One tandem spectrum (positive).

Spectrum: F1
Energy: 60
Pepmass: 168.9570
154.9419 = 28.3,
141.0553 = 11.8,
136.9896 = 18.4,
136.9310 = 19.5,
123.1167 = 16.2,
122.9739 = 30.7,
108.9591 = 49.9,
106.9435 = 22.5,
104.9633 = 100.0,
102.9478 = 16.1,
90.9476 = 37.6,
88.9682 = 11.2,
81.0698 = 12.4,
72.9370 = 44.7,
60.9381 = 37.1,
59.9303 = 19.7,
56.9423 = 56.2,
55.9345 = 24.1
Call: Reads as inorganic or metal-containing ion. Eluted at 13.4 min.

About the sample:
Species: Quercus ilex
MS platform: Thermo Q Exactive Orbitrap
Method: positive mode
Time: day 12
Material: leaf
Treatment: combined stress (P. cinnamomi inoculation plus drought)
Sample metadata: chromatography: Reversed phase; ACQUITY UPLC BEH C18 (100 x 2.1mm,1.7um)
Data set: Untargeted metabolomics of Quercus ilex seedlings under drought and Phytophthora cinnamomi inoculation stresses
